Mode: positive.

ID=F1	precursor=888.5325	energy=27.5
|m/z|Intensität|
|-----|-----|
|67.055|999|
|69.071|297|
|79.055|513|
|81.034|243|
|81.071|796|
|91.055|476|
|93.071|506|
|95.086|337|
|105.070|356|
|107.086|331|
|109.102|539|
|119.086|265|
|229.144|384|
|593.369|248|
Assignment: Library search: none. Formula: undetermined. By mass alone: 119.086 C9H11+, 109.102 C8H13+, 107.086 C8H11+, 105.070 C8H9+, 95.086 C7H11+, 93.071 C7H9+, 91.055 C7H7+, 81.071 C6H9+, 79.055 C6H7+.

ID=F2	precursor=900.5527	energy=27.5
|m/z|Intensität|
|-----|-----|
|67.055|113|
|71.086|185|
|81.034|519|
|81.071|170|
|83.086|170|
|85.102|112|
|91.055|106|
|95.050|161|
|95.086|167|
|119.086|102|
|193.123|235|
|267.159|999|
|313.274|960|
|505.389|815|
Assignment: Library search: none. Formula: undetermined. By mass alone: 119.086 C9H11+, 95.086 C7H11+, 95.050 C6H7O+, 91.055 C7H7+, 85.102 C6H13+, 83.086 C6H11+, 81.071 C6H9+, 81.034 C5H5O+.

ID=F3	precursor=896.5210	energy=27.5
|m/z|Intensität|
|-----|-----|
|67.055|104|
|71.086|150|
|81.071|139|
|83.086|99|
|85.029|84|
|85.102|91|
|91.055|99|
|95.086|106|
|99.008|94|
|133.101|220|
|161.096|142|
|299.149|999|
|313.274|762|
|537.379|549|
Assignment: C43H78NO18+; most likely C43H74O18 as [M+NH4]+. No structure assigned.
Peak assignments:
m/z 537.379 C31H53O7+
m/z 313.274 C19H37O3+
m/z 299.149 C15H23O6+
m/z 161.096 C11H13O+
m/z 133.101 C10H13+
m/z 99.008 C4H3O3+
m/z 95.086 C7H11+
m/z 91.055 C7H7+
m/z 85.102 C6H13+
m/z 85.029 C4H5O2+
m/z 83.086 C6H11+
m/z 81.071 C6H9+
m/z 71.086 C5H11+
m/z 67.055 C5H7+

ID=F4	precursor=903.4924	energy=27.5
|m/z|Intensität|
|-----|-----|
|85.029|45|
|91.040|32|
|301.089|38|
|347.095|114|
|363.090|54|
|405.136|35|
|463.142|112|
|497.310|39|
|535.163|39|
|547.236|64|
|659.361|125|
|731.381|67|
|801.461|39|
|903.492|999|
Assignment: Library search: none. Formula: undetermined. By mass alone: 91.040 C3H7O3+, 85.029 C4H5O2+.

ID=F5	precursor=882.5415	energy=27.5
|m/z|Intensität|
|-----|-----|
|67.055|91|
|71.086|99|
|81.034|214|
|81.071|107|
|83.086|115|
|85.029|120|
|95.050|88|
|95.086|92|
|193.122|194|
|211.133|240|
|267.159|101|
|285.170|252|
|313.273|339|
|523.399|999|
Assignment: C43H80NO17+; most likely C43H76O17 as [M+NH4]+. No structure assigned.
Peak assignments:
m/z 523.399 C31H55O6+
m/z 313.273 C19H37O3+
m/z 285.170 C15H25O5+
m/z 267.159 C15H23O4+
m/z 211.133 C12H19O3+
m/z 193.122 C12H17O2+
m/z 95.086 C7H11+
m/z 95.050 C6H7O+
m/z 85.029 C4H5O2+
m/z 83.086 C6H11+
m/z 81.071 C6H9+
m/z 81.034 C5H5O+
m/z 71.086 C5H11+
m/z 67.055 C5H7+

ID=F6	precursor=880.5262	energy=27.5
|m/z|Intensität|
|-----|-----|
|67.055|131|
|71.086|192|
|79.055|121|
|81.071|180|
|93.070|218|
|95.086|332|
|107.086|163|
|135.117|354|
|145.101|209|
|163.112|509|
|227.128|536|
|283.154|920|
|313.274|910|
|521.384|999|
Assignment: C43H78NO17+; most likely C43H74O17 as [M+NH4]+. No structure assigned.
Peak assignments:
m/z 521.384 C31H53O6+
m/z 313.274 C19H37O3+
m/z 283.154 C15H23O5+
m/z 227.128 C12H19O4+
m/z 163.112 C11H15O+
m/z 145.101 C11H13+
m/z 135.117 C10H15+
m/z 107.086 C8H11+
m/z 95.086 C7H11+
m/z 93.070 C7H9+
m/z 81.071 C6H9+
m/z 79.055 C6H7+
m/z 71.086 C5H11+
m/z 67.055 C5H7+

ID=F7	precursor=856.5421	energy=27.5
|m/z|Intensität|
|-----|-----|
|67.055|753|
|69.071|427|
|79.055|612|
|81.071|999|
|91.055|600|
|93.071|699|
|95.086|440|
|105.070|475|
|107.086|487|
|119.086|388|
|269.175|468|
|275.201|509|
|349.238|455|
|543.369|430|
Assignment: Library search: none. Formula: undetermined. By mass alone: 119.086 C9H11+, 107.086 C8H11+, 105.070 C8H9+, 95.086 C7H11+, 93.071 C7H9+, 91.055 C7H7+, 81.071 C6H9+, 79.055 C6H7+.

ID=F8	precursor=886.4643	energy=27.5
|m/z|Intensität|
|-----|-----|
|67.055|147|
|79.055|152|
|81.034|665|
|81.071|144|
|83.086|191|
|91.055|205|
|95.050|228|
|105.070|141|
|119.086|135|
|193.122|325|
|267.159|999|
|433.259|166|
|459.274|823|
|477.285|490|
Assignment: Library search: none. Formula: undetermined. By mass alone: 119.086 C9H11+, 105.070 C8H9+, 95.050 C6H7O+, 91.055 C7H7+, 83.086 C6H11+, 81.071 C6H9+, 81.034 C5H5O+, 79.055 C6H7+.

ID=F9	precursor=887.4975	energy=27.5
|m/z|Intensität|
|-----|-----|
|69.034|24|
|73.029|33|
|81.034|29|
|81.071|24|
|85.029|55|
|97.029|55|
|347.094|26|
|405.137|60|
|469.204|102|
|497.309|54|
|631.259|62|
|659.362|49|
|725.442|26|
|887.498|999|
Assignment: C43H76NaO17+; most likely C43H76O17 as [M+Na]+. No structure assigned.
Peak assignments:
m/z 887.498 C43H76NaO17+ (precursor)
m/z 659.362 C31H56NaO13+
m/z 631.259 C27H44NaO15+
m/z 497.309 C25H46NaO8+
m/z 405.137 C15H26NaO11+
m/z 97.029 C5H5O2+
m/z 85.029 C4H5O2+
m/z 81.071 C6H9+
m/z 81.034 C5H5O+
m/z 73.029 C3H5O2+
m/z 69.034 C4H5O+

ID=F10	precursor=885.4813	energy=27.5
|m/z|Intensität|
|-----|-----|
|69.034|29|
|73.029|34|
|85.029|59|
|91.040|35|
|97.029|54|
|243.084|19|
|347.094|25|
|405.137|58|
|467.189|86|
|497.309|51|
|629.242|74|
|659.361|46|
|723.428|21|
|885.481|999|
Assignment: C43H74NaO17+; most likely C43H74O17 as [M+Na]+. No structure assigned.
Peak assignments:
m/z 885.481 C43H74NaO17+ (precursor)
m/z 723.428 C37H64NaO12+
m/z 659.361 C31H56NaO13+
m/z 629.242 C27H42NaO15+
m/z 497.309 C25H46NaO8+
m/z 467.189 C21H32NaO10+
m/z 405.137 C15H26NaO11+
m/z 347.094 C12H20NaO10+
m/z 243.084 C9H16NaO6+
m/z 97.029 C5H5O2+
m/z 91.040 C3H7O3+
m/z 85.029 C4H5O2+
m/z 73.029 C3H5O2+
m/z 69.034 C4H5O+

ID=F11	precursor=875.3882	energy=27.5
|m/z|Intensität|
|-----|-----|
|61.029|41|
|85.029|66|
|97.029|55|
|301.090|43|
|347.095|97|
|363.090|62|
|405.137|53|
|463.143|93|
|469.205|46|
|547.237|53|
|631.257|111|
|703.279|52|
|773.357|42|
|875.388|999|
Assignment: C39H64NaO20+; most likely C39H64O20 as [M+Na]+. No structure assigned.
Peak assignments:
m/z 875.388 C39H64NaO20+ (precursor)
m/z 773.357 C35H58NaO17+
m/z 703.279 C30H48NaO17+
m/z 631.257 C27H44NaO15+
m/z 547.237 C23H40NaO13+
m/z 469.205 C21H34NaO10+
m/z 463.143 C17H28NaO13+
m/z 405.137 C15H26NaO11+
m/z 363.090 C12H20NaO11+
m/z 347.095 C12H20NaO10+
m/z 301.090 C11H18NaO8+
m/z 97.029 C5H5O2+
m/z 85.029 C4H5O2+
m/z 61.029 C2H5O2+

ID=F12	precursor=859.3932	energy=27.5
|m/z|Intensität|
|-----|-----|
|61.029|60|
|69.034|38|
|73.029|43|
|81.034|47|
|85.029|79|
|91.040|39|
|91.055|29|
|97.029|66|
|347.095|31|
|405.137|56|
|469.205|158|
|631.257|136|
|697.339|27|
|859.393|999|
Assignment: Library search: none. Formula: undetermined. Precursor loses C6H10O5 to 697.339. By mass alone: 97.029 C5H5O2+, 91.055 C7H7+, 91.040 C3H7O3+, 85.029 C4H5O2+, 81.034 C5H5O+, 73.029 C3H5O2+.

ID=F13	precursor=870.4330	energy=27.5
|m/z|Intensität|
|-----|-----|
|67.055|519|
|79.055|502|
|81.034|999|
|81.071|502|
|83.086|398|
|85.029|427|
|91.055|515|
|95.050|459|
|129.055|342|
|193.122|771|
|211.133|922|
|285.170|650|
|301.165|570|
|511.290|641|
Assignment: Tentative composition C39H68NO20+.
Peak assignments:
m/z 511.290 C27H43O9+
m/z 301.165 C15H25O6+
m/z 285.170 C15H25O5+
m/z 211.133 C12H19O3+
m/z 193.122 C12H17O2+
m/z 129.055 C6H9O3+
m/z 95.050 C6H7O+
m/z 91.055 C7H7+
m/z 85.029 C4H5O2+
m/z 83.086 C6H11+
m/z 81.071 C6H9+
m/z 81.034 C5H5O+
m/z 79.055 C6H7+
m/z 67.055 C5H7+

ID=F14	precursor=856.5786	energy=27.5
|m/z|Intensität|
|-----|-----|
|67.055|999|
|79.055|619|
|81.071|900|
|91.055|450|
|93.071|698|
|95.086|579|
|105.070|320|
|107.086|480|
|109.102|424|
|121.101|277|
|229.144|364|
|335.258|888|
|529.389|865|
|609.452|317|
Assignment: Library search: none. Formula: undetermined. By mass alone: 121.101 C9H13+, 109.102 C8H13+, 107.086 C8H11+, 105.070 C8H9+, 95.086 C7H11+, 93.071 C7H9+, 91.055 C7H7+, 81.071 C6H9+, 79.055 C6H7+.

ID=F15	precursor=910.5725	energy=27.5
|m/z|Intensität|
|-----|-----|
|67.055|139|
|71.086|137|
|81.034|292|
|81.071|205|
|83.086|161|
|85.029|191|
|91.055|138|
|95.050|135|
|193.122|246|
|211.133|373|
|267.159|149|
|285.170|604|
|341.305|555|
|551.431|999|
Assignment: C45H84NO17+; most likely C45H80O17 as [M+NH4]+. No structure assigned.
Peak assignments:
m/z 551.431 C33H59O6+
m/z 341.305 C21H41O3+
m/z 285.170 C15H25O5+
m/z 267.159 C15H23O4+
m/z 211.133 C12H19O3+
m/z 193.122 C12H17O2+
m/z 95.050 C6H7O+
m/z 91.055 C7H7+
m/z 85.029 C4H5O2+
m/z 83.086 C6H11+
m/z 81.071 C6H9+
m/z 81.034 C5H5O+
m/z 71.086 C5H11+
m/z 67.055 C5H7+

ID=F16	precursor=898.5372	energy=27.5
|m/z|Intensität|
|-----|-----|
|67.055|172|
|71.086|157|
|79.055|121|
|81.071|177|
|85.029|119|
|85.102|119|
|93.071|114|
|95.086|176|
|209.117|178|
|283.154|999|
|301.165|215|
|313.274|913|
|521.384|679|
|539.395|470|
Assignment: Tentative composition C43H80NO18+.
Peak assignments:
m/z 539.395 C31H55O7+
m/z 521.384 C31H53O6+
m/z 313.274 C19H37O3+
m/z 301.165 C15H25O6+
m/z 283.154 C15H23O5+
m/z 209.117 C12H17O3+
m/z 95.086 C7H11+
m/z 93.071 C7H9+
m/z 85.102 C6H13+
m/z 85.029 C4H5O2+
m/z 81.071 C6H9+
m/z 79.055 C6H7+
m/z 71.086 C5H11+
m/z 67.055 C5H7+

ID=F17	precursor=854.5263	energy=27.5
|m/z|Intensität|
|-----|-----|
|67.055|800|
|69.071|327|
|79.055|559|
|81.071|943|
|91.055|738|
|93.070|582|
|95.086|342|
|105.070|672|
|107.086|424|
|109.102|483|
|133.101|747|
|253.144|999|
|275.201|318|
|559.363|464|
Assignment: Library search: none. Formula: undetermined. By mass alone: 133.101 C10H13+, 109.102 C8H13+, 107.086 C8H11+, 105.070 C8H9+, 95.086 C7H11+, 93.070 C7H9+, 91.055 C7H7+, 81.071 C6H9+, 79.055 C6H7+, 69.071 C5H9+.

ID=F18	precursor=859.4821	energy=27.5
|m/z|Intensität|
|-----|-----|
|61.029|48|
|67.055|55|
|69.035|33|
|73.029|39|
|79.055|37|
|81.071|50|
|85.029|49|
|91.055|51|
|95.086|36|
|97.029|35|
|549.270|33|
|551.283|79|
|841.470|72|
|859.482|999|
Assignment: Tentative composition C45H72NaO14+.
Peak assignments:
m/z 859.482 C45H72NaO14+ (precursor)
m/z 841.470 C45H70NaO13+ (H2O lost)
m/z 551.283 C27H44NaO10+
m/z 97.029 C5H5O2+
m/z 95.086 C7H11+
m/z 91.055 C7H7+
m/z 85.029 C4H5O2+
m/z 81.071 C6H9+
m/z 79.055 C6H7+
m/z 73.029 C3H5O2+
m/z 69.035 C4H5O+
m/z 67.055 C5H7+
m/z 61.029 C2H5O2+

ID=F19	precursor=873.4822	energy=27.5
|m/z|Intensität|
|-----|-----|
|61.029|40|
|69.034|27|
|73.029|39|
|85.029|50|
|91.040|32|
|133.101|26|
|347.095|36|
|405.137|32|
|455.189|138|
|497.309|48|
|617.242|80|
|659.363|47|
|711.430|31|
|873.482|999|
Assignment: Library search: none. Formula: undetermined. Precursor loses C6H10O5 to 711.430. By mass alone: 133.101 C10H13+, 91.040 C3H7O3+, 85.029 C4H5O2+.

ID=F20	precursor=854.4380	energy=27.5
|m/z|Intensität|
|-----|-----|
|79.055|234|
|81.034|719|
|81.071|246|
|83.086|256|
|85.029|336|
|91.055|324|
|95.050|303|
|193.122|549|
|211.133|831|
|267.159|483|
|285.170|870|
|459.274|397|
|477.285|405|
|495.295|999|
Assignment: Tentative composition C39H68NO19+.
Peak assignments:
m/z 495.295 C27H43O8+
m/z 477.285 C27H41O7+
m/z 459.274 C27H39O6+
m/z 285.170 C15H25O5+
m/z 267.159 C15H23O4+
m/z 211.133 C12H19O3+
m/z 193.122 C12H17O2+
m/z 95.050 C6H7O+
m/z 91.055 C7H7+
m/z 85.029 C4H5O2+
m/z 83.086 C6H11+
m/z 81.071 C6H9+
m/z 81.034 C5H5O+
m/z 79.055 C6H7+

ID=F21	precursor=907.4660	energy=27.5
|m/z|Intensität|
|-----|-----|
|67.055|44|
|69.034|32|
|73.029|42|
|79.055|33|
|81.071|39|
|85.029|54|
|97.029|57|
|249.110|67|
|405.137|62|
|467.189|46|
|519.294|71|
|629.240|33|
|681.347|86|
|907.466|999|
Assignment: C45H72NaO17+; most likely C45H72O17 as [M+Na]+. No structure assigned.
Peak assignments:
m/z 907.466 C45H72NaO17+ (precursor)
m/z 681.347 C33H54NaO13+
m/z 519.294 C27H44NaO8+
m/z 467.189 C21H32NaO10+
m/z 405.137 C15H26NaO11+
m/z 249.110 C12H18NaO4+
m/z 97.029 C5H5O2+
m/z 85.029 C4H5O2+
m/z 81.071 C6H9+
m/z 79.055 C6H7+
m/z 73.029 C3H5O2+
m/z 69.034 C4H5O+
m/z 67.055 C5H7+

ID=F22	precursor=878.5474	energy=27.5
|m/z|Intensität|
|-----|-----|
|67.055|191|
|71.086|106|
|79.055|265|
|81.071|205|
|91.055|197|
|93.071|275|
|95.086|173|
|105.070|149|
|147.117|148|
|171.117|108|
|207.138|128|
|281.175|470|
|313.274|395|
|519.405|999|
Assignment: C44H80NO16+; most likely C44H76O16 as [M+NH4]+. No structure assigned.
Peak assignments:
m/z 519.405 C32H55O5+
m/z 313.274 C19H37O3+
m/z 281.175 C16H25O4+
m/z 207.138 C13H19O2+
m/z 171.117 C13H15+
m/z 147.117 C11H15+
m/z 105.070 C8H9+
m/z 95.086 C7H11+
m/z 93.071 C7H9+
m/z 91.055 C7H7+
m/z 81.071 C6H9+
m/z 79.055 C6H7+
m/z 71.086 C5H11+
m/z 67.055 C5H7+

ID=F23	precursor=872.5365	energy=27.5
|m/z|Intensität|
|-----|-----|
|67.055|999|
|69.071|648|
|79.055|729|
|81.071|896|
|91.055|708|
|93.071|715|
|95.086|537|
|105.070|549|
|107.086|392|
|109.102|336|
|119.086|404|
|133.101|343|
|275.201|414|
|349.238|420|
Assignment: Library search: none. Formula: undetermined. By mass alone: 133.101 C10H13+, 119.086 C9H11+, 109.102 C8H13+, 107.086 C8H11+, 105.070 C8H9+, 95.086 C7H11+, 93.071 C7H9+, 91.055 C7H7+, 81.071 C6H9+, 79.055 C6H7+.

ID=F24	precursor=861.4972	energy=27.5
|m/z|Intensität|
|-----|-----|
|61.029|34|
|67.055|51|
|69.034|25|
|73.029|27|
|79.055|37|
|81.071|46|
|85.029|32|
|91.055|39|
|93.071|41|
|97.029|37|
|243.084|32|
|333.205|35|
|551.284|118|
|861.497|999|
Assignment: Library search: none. Formula: undetermined. By mass alone: 97.029 C5H5O2+, 93.071 C7H9+, 91.055 C7H7+, 81.071 C6H9+, 79.055 C6H7+, 73.029 C3H5O2+.

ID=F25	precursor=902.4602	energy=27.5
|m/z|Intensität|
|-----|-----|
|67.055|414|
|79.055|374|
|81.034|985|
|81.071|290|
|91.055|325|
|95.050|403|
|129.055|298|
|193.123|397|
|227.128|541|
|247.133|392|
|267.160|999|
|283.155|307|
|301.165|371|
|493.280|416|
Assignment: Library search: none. Formula: undetermined. By mass alone: 129.055 C6H9O3+, 95.050 C6H7O+, 91.055 C7H7+, 81.071 C6H9+, 81.034 C5H5O+, 79.055 C6H7+.

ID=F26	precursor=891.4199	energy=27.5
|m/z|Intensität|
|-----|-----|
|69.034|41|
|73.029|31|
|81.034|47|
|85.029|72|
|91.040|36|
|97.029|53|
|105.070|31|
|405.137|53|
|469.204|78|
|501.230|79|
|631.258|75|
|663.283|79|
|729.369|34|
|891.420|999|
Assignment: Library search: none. Formula: undetermined. Precursor loses C6H10O5 to 729.369. By mass alone: 105.070 C8H9+, 97.029 C5H5O2+, 91.040 C3H7O3+, 85.029 C4H5O2+, 81.034 C5H5O+, 73.029 C3H5O2+.

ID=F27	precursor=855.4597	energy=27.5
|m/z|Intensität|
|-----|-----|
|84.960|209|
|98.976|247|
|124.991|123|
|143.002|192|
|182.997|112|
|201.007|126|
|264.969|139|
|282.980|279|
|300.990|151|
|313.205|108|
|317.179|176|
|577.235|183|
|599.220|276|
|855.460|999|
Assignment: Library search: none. Formula: undetermined.

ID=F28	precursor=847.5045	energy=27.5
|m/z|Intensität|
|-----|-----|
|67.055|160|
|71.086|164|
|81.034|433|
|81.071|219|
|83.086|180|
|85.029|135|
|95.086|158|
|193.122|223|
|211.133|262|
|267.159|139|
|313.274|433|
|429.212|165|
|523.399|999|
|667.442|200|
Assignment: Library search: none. Formula: undetermined. Precursor loses C6H12O6 to 667.442, C12H20O10 to 523.399. By mass alone: 95.086 C7H11+, 85.029 C4H5O2+, 83.086 C6H11+, 81.071 C6H9+, 81.034 C5H5O+, 71.086 C5H11+.

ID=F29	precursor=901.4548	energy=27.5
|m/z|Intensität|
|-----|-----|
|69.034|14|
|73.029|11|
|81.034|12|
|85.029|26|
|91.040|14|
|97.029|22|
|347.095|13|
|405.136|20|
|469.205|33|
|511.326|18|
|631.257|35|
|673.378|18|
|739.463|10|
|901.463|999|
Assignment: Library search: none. Formula: undetermined. By mass alone: 97.029 C5H5O2+, 91.040 C3H7O3+, 85.029 C4H5O2+, 81.034 C5H5O+, 73.029 C3H5O2+.

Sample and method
Study organism: Camellia sinensis
Instrument: Q Exactive
Project: Reference metabolome of Camellia sinensis, several tissues, redundant spectra removed
